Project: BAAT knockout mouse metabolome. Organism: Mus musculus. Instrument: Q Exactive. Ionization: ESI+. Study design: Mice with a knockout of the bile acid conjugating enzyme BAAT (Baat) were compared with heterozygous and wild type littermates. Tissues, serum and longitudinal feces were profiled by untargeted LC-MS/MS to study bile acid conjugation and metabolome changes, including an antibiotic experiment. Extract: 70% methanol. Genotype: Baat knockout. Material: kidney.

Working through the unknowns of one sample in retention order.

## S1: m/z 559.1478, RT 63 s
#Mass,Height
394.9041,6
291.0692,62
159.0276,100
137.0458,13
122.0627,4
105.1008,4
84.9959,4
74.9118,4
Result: Tentatively Inosine, O=c1nc[nH]c2c1ncn2C1OC(CO)C(O)C1O or a related isomer (C10H12N4O5, [2M+Na]+). This ion alone may not settle the call.
Peaks:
  m/z 159.0276 C5H4N4NaO+
  m/z 137.0458 C5H5N4O+

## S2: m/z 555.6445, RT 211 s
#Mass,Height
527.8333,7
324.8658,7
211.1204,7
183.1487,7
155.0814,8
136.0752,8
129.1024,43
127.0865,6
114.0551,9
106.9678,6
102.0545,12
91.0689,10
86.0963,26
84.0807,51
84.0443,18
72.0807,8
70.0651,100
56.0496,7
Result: Fragments with one fitting formula: 155.0814 C7H11N2O2+, 136.0752 C8H10NO+, 129.1024 C6H13N2O+, 127.0865 C6H11N2O+, 114.0551 C5H8NO2+, 102.0545 C4H8NO2+, 86.0963 C5H12N+, 84.0807 C5H10N+, 84.0443 C4H6NO+, 72.0807 C4H10N+, 70.0651 C4H8N+, 56.0496 C3H6N+. No confident formula. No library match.

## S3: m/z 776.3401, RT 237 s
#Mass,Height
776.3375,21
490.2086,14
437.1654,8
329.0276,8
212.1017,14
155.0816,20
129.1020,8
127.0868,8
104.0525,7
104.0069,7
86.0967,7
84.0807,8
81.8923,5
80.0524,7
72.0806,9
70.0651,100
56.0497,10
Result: Tentative composition C33H51N7NaO13+. This ion alone may not settle the call.
Peaks:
  m/z 776.3375 C33H51N7NaO13+ (precursor)
  m/z 155.0816 C7H11N2O2+
  m/z 129.1020 C6H13N2O+
  m/z 127.0868 C6H11N2O+
  m/z 86.0967 C5H12N+
  m/z 84.0807 C5H10N+
  m/z 72.0806 C4H10N+
  m/z 70.0651 C4H8N+
  m/z 56.0497 C3H6N+

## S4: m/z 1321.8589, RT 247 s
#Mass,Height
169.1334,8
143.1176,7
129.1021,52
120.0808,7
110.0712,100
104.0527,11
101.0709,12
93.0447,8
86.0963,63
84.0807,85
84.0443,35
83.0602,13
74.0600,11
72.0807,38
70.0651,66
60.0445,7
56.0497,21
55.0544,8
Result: Tentative composition C66H117N10O17+.
Peaks:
  m/z 169.1334 C9H17N2O+
  m/z 143.1176 C7H15N2O+
  m/z 129.1021 C6H13N2O+
  m/z 120.0808 C8H10N+
  m/z 110.0712 C5H8N3+
  m/z 101.0709 C4H9N2O+
  m/z 93.0447 C5H5N2+
  m/z 86.0963 C5H12N+
  m/z 84.0807 C5H10N+
  m/z 84.0443 C4H6NO+
  m/z 83.0602 C4H7N2+
  m/z 74.0600 C3H8NO+
  m/z 72.0807 C4H10N+
  m/z 70.0651 C4H8N+
  m/z 60.0445 C2H6NO+
  m/z 56.0497 C3H6N+
  m/z 55.0544 C4H7+

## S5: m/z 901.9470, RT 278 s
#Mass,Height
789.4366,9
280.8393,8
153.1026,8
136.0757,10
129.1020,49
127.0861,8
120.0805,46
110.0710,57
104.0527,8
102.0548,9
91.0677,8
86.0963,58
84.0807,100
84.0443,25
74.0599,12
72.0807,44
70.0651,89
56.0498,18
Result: Fragments with one fitting formula: 153.1026 C8H13N2O+, 136.0757 C8H10NO+, 129.1020 C6H13N2O+, 127.0861 C6H11N2O+, 120.0805 C8H10N+, 110.0710 C5H8N3+, 102.0548 C4H8NO2+, 86.0963 C5H12N+, 84.0807 C5H10N+, 84.0443 C4H6NO+, 74.0599 C3H8NO+, 72.0807 C4H10N+, 70.0651 C4H8N+, 56.0498 C3H6N+. No confident formula. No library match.

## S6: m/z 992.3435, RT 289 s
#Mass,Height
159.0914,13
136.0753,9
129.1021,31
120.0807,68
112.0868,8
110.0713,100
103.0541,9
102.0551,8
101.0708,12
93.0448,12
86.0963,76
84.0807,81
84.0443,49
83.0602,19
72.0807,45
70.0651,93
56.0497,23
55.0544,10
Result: Fragments with one fitting formula: 159.0914 C10H11N2+, 136.0753 C8H10NO+, 129.1021 C6H13N2O+, 120.0807 C8H10N+, 112.0868 C5H10N3+, 110.0713 C5H8N3+, 103.0541 C8H7+, 102.0551 C4H8NO2+, 101.0708 C4H9N2O+, 93.0448 C5H5N2+, 86.0963 C5H12N+, 84.0807 C5H10N+, 84.0443 C4H6NO+, 83.0602 C4H7N2+, 72.0807 C4H10N+, 70.0651 C4H8N+, 56.0497 C3H6N+, 55.0544 C4H7+. No confident formula. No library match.

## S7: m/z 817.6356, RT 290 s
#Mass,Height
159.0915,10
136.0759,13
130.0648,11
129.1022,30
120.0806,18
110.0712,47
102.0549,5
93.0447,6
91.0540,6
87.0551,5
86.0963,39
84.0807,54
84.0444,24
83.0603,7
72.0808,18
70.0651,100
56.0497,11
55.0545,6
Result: Fragments with one fitting formula: 159.0915 C10H11N2+, 136.0759 C8H10NO+, 130.0648 C9H8N+, 129.1022 C6H13N2O+, 120.0806 C8H10N+, 110.0712 C5H8N3+, 102.0549 C4H8NO2+, 93.0447 C5H5N2+, 91.0540 C7H7+, 87.0551 C3H7N2O+, 86.0963 C5H12N+, 84.0807 C5H10N+, 84.0444 C4H6NO+, 83.0603 C4H7N2+, 72.0808 C4H10N+, 70.0651 C4H8N+, 56.0497 C3H6N+, 55.0545 C4H7+. No confident formula. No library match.

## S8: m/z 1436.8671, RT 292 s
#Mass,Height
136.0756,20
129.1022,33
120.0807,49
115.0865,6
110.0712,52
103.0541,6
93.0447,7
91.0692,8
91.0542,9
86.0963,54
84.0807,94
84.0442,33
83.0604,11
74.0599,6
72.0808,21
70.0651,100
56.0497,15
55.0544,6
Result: Fragments with one fitting formula: 136.0756 C8H10NO+, 129.1022 C6H13N2O+, 120.0807 C8H10N+, 115.0865 C5H11N2O+, 110.0712 C5H8N3+, 103.0541 C8H7+, 93.0447 C5H5N2+, 91.0542 C7H7+, 86.0963 C5H12N+, 84.0807 C5H10N+, 84.0442 C4H6NO+, 83.0604 C4H7N2+, 74.0599 C3H8NO+, 72.0808 C4H10N+, 70.0651 C4H8N+, 56.0497 C3H6N+, 55.0544 C4H7+. No confident formula. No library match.

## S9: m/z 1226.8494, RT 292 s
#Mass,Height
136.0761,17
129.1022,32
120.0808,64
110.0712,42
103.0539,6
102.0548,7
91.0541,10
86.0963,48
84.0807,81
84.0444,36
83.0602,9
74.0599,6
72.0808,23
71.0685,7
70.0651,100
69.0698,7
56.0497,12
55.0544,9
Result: Fragments with one fitting formula: 136.0761 C8H10NO+, 129.1022 C6H13N2O+, 120.0808 C8H10N+, 110.0712 C5H8N3+, 103.0539 C8H7+, 102.0548 C4H8NO2+, 91.0541 C7H7+, 86.0963 C5H12N+, 84.0807 C5H10N+, 84.0444 C4H6NO+, 83.0602 C4H7N2+, 74.0599 C3H8NO+, 72.0808 C4H10N+, 70.0651 C4H8N+, 69.0698 C5H9+, 56.0497 C3H6N+, 55.0544 C4H7+. No confident formula. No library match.

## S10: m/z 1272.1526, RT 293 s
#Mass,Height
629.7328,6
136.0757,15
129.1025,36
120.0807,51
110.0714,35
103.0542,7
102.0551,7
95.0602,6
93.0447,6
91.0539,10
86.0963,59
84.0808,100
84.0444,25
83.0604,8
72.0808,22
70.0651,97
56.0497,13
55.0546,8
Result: Fragments with one fitting formula: 136.0757 C8H10NO+, 129.1025 C6H13N2O+, 120.0807 C8H10N+, 110.0714 C5H8N3+, 103.0542 C8H7+, 102.0551 C4H8NO2+, 95.0602 C5H7N2+, 93.0447 C5H5N2+, 91.0539 C7H7+, 86.0963 C5H12N+, 84.0808 C5H10N+, 84.0444 C4H6NO+, 83.0604 C4H7N2+, 72.0808 C4H10N+, 70.0651 C4H8N+, 56.0497 C3H6N+, 55.0546 C4H7+. No confident formula. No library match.

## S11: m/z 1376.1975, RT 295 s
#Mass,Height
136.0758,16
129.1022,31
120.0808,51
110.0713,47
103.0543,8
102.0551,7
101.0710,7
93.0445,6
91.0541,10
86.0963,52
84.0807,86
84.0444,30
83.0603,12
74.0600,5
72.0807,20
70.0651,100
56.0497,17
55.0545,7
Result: Fragments with one fitting formula: 136.0758 C8H10NO+, 129.1022 C6H13N2O+, 120.0808 C8H10N+, 110.0713 C5H8N3+, 103.0543 C8H7+, 102.0551 C4H8NO2+, 101.0710 C4H9N2O+, 93.0445 C5H5N2+, 91.0541 C7H7+, 86.0963 C5H12N+, 84.0807 C5H10N+, 84.0444 C4H6NO+, 83.0603 C4H7N2+, 74.0600 C3H8NO+, 72.0807 C4H10N+, 70.0651 C4H8N+, 56.0497 C3H6N+, 55.0545 C4H7+. No confident formula. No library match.

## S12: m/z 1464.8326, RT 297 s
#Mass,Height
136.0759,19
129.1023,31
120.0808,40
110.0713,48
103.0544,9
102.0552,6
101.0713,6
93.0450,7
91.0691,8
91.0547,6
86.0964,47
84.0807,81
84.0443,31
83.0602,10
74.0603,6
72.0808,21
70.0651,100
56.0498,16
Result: Fragments with one fitting formula: 136.0759 C8H10NO+, 129.1023 C6H13N2O+, 120.0808 C8H10N+, 110.0713 C5H8N3+, 103.0544 C8H7+, 102.0552 C4H8NO2+, 101.0713 C4H9N2O+, 93.0450 C5H5N2+, 91.0547 C7H7+, 86.0964 C5H12N+, 84.0807 C5H10N+, 84.0443 C4H6NO+, 83.0602 C4H7N2+, 74.0603 C3H8NO+, 72.0808 C4H10N+, 70.0651 C4H8N+, 56.0498 C3H6N+. No confident formula. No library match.

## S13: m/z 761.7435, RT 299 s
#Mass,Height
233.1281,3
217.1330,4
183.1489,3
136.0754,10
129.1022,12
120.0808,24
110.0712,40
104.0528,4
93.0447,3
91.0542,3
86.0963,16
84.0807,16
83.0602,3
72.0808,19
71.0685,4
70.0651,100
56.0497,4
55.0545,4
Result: Fragments with one fitting formula: 136.0754 C8H10NO+, 129.1022 C6H13N2O+, 120.0808 C8H10N+, 110.0712 C5H8N3+, 86.0963 C5H12N+, 84.0807 C5H10N+, 72.0808 C4H10N+, 70.0651 C4H8N+. No confident formula. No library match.

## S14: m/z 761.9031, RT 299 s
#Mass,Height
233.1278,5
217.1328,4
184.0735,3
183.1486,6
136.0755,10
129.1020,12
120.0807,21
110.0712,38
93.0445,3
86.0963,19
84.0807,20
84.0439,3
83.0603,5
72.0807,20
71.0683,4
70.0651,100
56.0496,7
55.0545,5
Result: Fragments with one fitting formula: 136.0755 C8H10NO+, 129.1020 C6H13N2O+, 120.0807 C8H10N+, 110.0712 C5H8N3+, 86.0963 C5H12N+, 84.0807 C5H10N+, 72.0807 C4H10N+, 70.0651 C4H8N+, 56.0496 C3H6N+. No confident formula. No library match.

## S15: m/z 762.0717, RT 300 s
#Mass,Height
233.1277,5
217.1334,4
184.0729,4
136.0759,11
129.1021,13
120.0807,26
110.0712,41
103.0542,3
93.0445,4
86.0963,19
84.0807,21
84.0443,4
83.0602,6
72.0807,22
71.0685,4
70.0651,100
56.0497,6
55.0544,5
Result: Fragments with one fitting formula: 136.0759 C8H10NO+, 129.1021 C6H13N2O+, 120.0807 C8H10N+, 110.0712 C5H8N3+, 86.0963 C5H12N+, 84.0807 C5H10N+, 83.0602 C4H7N2+, 72.0807 C4H10N+, 70.0651 C4H8N+, 56.0497 C3H6N+, 55.0544 C4H7+. No confident formula. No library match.

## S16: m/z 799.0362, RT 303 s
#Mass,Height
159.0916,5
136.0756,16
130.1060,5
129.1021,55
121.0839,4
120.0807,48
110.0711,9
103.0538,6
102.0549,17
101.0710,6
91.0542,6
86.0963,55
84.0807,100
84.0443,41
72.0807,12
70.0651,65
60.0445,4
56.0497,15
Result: Fragments with one fitting formula: 159.0916 C10H11N2+, 136.0756 C8H10NO+, 129.1021 C6H13N2O+, 120.0807 C8H10N+, 110.0711 C5H8N3+, 103.0538 C8H7+, 102.0549 C4H8NO2+, 101.0710 C4H9N2O+, 91.0542 C7H7+, 86.0963 C5H12N+, 84.0807 C5H10N+, 84.0443 C4H6NO+, 72.0807 C4H10N+, 70.0651 C4H8N+, 56.0497 C3H6N+. No confident formula. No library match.

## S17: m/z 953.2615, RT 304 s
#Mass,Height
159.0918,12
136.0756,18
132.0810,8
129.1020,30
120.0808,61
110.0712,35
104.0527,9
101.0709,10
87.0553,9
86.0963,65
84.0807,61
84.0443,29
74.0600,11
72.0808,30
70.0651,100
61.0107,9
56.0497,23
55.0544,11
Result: Fragments with one fitting formula: 159.0918 C10H11N2+, 136.0756 C8H10NO+, 132.0810 C9H10N+, 129.1020 C6H13N2O+, 120.0808 C8H10N+, 110.0712 C5H8N3+, 101.0709 C4H9N2O+, 87.0553 C3H7N2O+, 86.0963 C5H12N+, 84.0807 C5H10N+, 84.0443 C4H6NO+, 74.0600 C3H8NO+, 72.0808 C4H10N+, 70.0651 C4H8N+, 56.0497 C3H6N+, 55.0544 C4H7+. No confident formula. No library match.

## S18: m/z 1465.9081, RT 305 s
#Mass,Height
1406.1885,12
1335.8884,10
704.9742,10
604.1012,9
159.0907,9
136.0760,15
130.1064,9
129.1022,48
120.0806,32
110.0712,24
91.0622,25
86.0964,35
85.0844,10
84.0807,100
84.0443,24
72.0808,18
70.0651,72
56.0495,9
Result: Fragments with one fitting formula: 136.0760 C8H10NO+, 129.1022 C6H13N2O+, 120.0806 C8H10N+, 110.0712 C5H8N3+, 86.0964 C5H12N+, 84.0807 C5H10N+, 84.0443 C4H6NO+, 72.0808 C4H10N+, 70.0651 C4H8N+, 56.0495 C3H6N+. No confident formula. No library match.

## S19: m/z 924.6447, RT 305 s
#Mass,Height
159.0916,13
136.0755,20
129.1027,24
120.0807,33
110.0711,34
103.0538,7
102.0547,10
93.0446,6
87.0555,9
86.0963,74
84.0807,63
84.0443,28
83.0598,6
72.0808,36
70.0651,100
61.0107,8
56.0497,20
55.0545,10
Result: Fragments with one fitting formula: 159.0916 C10H11N2+, 136.0755 C8H10NO+, 129.1027 C6H13N2O+, 120.0807 C8H10N+, 110.0711 C5H8N3+, 103.0538 C8H7+, 102.0547 C4H8NO2+, 93.0446 C5H5N2+, 87.0555 C3H7N2O+, 86.0963 C5H12N+, 84.0807 C5H10N+, 84.0443 C4H6NO+, 83.0598 C4H7N2+, 72.0808 C4H10N+, 70.0651 C4H8N+, 56.0497 C3H6N+, 55.0545 C4H7+. No confident formula. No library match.

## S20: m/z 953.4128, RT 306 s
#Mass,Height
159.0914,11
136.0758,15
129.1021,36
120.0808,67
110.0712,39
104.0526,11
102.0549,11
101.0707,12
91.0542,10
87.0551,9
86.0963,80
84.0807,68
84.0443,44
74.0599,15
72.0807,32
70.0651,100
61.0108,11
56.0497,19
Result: Fragments with one fitting formula: 159.0914 C10H11N2+, 136.0758 C8H10NO+, 129.1021 C6H13N2O+, 120.0808 C8H10N+, 110.0712 C5H8N3+, 102.0549 C4H8NO2+, 101.0707 C4H9N2O+, 91.0542 C7H7+, 87.0551 C3H7N2O+, 86.0963 C5H12N+, 84.0807 C5H10N+, 84.0443 C4H6NO+, 74.0599 C3H8NO+, 72.0807 C4H10N+, 70.0651 C4H8N+, 56.0497 C3H6N+. No confident formula. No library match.

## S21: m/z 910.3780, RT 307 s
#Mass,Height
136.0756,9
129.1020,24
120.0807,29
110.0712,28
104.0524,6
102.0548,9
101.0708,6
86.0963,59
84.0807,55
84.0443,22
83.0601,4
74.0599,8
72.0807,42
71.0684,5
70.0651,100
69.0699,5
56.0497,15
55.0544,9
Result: Fragments with one fitting formula: 136.0756 C8H10NO+, 129.1020 C6H13N2O+, 120.0807 C8H10N+, 110.0712 C5H8N3+, 102.0548 C4H8NO2+, 101.0708 C4H9N2O+, 86.0963 C5H12N+, 84.0807 C5H10N+, 84.0443 C4H6NO+, 74.0599 C3H8NO+, 72.0807 C4H10N+, 70.0651 C4H8N+, 69.0699 C5H9+, 56.0497 C3H6N+, 55.0544 C4H7+. No confident formula. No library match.

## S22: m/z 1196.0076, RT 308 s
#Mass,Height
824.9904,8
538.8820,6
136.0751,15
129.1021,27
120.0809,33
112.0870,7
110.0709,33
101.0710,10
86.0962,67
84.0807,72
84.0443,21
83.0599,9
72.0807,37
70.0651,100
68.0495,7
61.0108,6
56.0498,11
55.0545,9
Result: Fragments with one fitting formula: 129.1021 C6H13N2O+, 120.0809 C8H10N+, 112.0870 C5H10N3+, 110.0709 C5H8N3+, 101.0710 C4H9N2O+, 86.0962 C5H12N+, 84.0807 C5H10N+, 84.0443 C4H6NO+, 83.0599 C4H7N2+, 72.0807 C4H10N+, 70.0651 C4H8N+, 68.0495 C4H6N+, 56.0498 C3H6N+, 55.0545 C4H7+. No confident formula. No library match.

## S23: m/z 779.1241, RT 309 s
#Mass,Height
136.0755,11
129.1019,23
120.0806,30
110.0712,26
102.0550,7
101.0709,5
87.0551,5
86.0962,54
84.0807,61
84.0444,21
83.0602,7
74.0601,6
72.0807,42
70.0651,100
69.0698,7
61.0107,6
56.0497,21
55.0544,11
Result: Fragments with one fitting formula: 136.0755 C8H10NO+, 129.1019 C6H13N2O+, 120.0806 C8H10N+, 110.0712 C5H8N3+, 102.0550 C4H8NO2+, 101.0709 C4H9N2O+, 86.0962 C5H12N+, 84.0807 C5H10N+, 84.0444 C4H6NO+, 83.0602 C4H7N2+, 74.0601 C3H8NO+, 72.0807 C4H10N+, 70.0651 C4H8N+, 69.0698 C5H9+, 56.0497 C3H6N+, 55.0544 C4H7+. No confident formula. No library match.

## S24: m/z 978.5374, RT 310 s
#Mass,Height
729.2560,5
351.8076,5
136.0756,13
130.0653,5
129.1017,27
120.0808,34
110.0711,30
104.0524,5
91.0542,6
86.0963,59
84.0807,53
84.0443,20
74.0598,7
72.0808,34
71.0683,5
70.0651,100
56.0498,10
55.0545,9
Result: Fragments with one fitting formula: 136.0756 C8H10NO+, 120.0808 C8H10N+, 110.0711 C5H8N3+, 91.0542 C7H7+, 86.0963 C5H12N+, 84.0807 C5H10N+, 84.0443 C4H6NO+, 74.0598 C3H8NO+, 72.0808 C4H10N+, 70.0651 C4H8N+, 56.0498 C3H6N+, 55.0545 C4H7+. No confident formula. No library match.

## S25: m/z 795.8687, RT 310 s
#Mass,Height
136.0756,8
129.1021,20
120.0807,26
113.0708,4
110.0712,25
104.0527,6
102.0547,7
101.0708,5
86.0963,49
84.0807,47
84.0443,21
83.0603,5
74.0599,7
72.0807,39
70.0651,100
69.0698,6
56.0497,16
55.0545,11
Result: Fragments with one fitting formula: 136.0756 C8H10NO+, 129.1021 C6H13N2O+, 120.0807 C8H10N+, 110.0712 C5H8N3+, 102.0547 C4H8NO2+, 101.0708 C4H9N2O+, 86.0963 C5H12N+, 84.0807 C5H10N+, 84.0443 C4H6NO+, 74.0599 C3H8NO+, 72.0807 C4H10N+, 70.0651 C4H8N+, 69.0698 C5H9+, 56.0497 C3H6N+, 55.0545 C4H7+. No confident formula. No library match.
